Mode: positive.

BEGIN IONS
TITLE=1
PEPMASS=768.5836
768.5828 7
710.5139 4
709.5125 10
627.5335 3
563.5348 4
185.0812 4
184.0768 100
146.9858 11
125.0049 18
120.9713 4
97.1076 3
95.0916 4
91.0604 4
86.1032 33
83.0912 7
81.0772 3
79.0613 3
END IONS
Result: Probably PC O-36:4, C44H82NO7P, as [M+H]+. (p = 0.76). tR 7.8 min.
Assigned peaks: 146.9858: C4H4O4P+ | 184.0768: C12H10NO+

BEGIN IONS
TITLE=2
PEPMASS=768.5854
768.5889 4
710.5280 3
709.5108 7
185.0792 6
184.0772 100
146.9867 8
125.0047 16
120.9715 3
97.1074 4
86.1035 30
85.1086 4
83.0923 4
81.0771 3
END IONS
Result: Probably PC O-36:4, C44H82NO7P, as [M+H]+. (p = 0.76). tR 7.8 min.
Assigned peaks: 184.0772: C12H10NO+ | 768.5889: C44H83NO7P+ precursor

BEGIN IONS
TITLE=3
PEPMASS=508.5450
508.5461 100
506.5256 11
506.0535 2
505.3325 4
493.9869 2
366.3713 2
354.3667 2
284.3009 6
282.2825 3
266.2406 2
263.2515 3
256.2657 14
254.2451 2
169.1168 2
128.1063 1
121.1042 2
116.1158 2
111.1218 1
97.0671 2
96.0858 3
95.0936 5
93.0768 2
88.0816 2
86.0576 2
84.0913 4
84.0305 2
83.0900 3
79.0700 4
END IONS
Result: Tentative composition C34H70NO+. tR 7.8 min.

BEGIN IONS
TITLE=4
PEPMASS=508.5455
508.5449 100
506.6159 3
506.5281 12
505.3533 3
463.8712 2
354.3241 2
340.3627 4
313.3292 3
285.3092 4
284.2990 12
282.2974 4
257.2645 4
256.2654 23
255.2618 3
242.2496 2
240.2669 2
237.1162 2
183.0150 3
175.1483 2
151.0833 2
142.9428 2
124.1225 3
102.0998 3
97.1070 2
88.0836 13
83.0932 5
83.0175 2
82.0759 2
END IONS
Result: Tentative composition C34H70NO+. tR 7.9 min.

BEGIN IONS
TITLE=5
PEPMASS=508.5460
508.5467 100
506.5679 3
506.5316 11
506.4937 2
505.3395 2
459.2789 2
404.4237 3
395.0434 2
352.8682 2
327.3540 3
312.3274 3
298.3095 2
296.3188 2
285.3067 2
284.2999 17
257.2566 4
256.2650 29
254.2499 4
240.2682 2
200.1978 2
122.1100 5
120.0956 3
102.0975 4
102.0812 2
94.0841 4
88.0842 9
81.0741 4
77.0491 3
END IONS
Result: Tentative composition C34H70NO+. A better scan would help confirm this. tR 7.9 min.

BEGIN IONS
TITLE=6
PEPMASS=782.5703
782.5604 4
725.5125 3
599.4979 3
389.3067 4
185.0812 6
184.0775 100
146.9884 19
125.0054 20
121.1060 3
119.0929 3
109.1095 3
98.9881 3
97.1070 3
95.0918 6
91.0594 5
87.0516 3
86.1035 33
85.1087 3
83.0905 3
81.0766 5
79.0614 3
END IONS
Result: Probably PC 36:4, C44H80NO8P, as [M+H]+. (p = 0.75). tR 7.9 min.
Assigned peaks: 184.0775: C12H10NO+

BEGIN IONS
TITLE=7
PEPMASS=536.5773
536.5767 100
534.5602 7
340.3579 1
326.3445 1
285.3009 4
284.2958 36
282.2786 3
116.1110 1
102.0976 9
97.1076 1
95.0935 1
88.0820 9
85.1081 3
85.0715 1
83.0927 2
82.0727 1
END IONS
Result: Ion C36H74NO+, likely [M+H]+ of C36H73NO; structure open. Class: Fatty Acyls. (p = 0.75). tR 7.9 min.
Assigned peaks: 282.2786: C18H36NO+ | 284.2958: C18H38NO+ | 536.5767: C36H74NO+ precursor
Possible structures for C36H73NO [M+H]+ (probability): N-octadecyloctadecanamide, CCCCCCCCCCCCCCCCCCNC(=O)CCCCCCCCCCCCCCCCC (0.45) | 16-methyl-N-(16-methylheptadecyl)heptadecanamide, CC(C)CCCCCCCCCCCCCCCNC(=O)CCCCCCCCCCCCCCC(C)C (0.05) | something else (0.50)

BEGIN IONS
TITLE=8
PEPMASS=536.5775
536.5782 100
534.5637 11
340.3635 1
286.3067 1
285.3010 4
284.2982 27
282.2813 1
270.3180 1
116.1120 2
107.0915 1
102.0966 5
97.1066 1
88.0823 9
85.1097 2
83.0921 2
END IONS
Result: Tentatively N-octadecyloctadecanamide, CCCCCCCCCCCCCCCCCCNC(=O)CCCCCCCCCCCCCCCCC or a related isomer (C36H73NO, [M+H]+). tR 7.9 min.

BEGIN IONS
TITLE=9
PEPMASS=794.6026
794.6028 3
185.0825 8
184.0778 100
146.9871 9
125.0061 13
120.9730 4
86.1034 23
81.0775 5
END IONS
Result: Ion C46H85NO7P+, likely [M+H]+ of C46H84NO7P; structure open. Class: Glycerophospholipids. (p = 0.94). tR 7.9 min.
Assigned peaks: 184.0778: C12H10NO+ | 794.6028: C46H85NO7P+ precursor

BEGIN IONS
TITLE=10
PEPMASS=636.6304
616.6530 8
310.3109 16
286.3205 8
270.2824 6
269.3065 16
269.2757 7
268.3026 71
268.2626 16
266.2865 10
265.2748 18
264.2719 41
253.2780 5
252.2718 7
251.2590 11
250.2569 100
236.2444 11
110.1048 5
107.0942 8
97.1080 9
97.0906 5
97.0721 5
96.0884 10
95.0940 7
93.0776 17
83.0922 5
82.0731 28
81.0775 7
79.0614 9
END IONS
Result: Tentative composition C41H82NO3+. A better scan would help confirm this. tR 7.9 min.

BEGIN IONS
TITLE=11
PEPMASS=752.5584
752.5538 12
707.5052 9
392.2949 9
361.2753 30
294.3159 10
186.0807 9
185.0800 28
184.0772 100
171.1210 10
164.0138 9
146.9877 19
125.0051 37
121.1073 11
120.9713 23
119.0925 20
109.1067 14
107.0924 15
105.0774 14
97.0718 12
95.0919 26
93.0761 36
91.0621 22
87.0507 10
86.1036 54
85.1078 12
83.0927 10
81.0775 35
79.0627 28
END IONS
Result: Tentative composition C43H79NO7P+. tR 8.0 min.

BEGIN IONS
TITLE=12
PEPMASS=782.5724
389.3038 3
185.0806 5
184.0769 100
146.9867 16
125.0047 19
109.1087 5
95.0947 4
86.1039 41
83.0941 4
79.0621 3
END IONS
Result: Ion C44H81NO8P+, likely [M+H]+ of C44H80NO8P; structure open. (p = 0.90). tR 8.0 min.
Assigned peaks: 184.0769: C12H10NO+

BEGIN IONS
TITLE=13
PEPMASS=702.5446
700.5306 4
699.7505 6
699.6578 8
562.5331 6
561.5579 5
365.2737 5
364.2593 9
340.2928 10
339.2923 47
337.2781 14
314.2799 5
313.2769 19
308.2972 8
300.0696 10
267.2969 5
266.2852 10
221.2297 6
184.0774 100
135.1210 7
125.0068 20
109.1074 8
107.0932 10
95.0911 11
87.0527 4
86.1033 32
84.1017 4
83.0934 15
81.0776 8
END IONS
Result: Tentative composition C39H77NO7P+. tR 8.0 min.
Assigned peaks: 184.0774: C12H10NO+ | 266.2852: C18H36N+ | 308.2972: C20H38NO+ | 313.2769: C19H37O3+ | 339.2923: C21H39O3+ | 562.5331: C33H73NO3P+ (loss of C6H4O4)

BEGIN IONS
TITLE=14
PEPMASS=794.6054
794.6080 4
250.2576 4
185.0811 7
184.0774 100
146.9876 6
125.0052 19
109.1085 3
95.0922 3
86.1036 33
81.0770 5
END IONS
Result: Probably PC O-38:5, C46H84NO7P, as [M+H]+. (p = 0.80). tR 8.1 min.
Assigned peaks: 184.0774: C12H10NO+ | 794.6080: C46H85NO7P+ precursor

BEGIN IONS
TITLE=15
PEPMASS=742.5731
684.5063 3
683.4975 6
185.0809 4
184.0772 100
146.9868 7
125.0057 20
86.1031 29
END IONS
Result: Ion C42H81NO7P+, likely [M+H]+ of C42H80NO7P; structure open. (p = 0.81). tR 8.2 min.
Assigned peaks: 184.0772: C12H10NO+

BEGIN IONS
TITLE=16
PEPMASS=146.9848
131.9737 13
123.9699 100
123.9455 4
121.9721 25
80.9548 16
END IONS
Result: Reads as inorganic or metal-containing ion. A better scan would help confirm this. (p = 0.77). tR 8.2 min.

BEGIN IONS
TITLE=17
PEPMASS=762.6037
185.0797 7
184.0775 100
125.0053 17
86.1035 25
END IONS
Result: Probably PC 34:0, C42H84NO8P, as [M+H]+. A better scan would help confirm this. (p = 0.77). tR 8.2 min.
Assigned peaks: 184.0775: C12H10NO+

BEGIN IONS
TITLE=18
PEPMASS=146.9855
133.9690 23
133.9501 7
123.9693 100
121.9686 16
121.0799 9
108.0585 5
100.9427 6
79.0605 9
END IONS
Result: Reads as inorganic or metal-containing ion. (p = 0.80). tR 8.2 min.

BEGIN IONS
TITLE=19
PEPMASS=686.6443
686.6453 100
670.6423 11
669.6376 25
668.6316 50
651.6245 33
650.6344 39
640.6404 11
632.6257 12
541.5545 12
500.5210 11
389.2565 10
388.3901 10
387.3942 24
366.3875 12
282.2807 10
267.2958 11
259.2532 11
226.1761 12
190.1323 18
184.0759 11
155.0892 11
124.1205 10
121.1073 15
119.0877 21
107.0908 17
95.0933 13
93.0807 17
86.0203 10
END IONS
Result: A weak lead: Cer 45:4;O2, C45H83NO3, [M+H]+. tR 8.3 min.

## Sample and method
Organism: Mus musculus
MS platform: impact
This injection: time: 8 weeks post-infection; treatment: Leishmania major infection; extract: organic (dichloromethane:methanol 3:1); material: ear tissue, lesion site or matched center
Project: Leishmania major ear infection Apr 2017
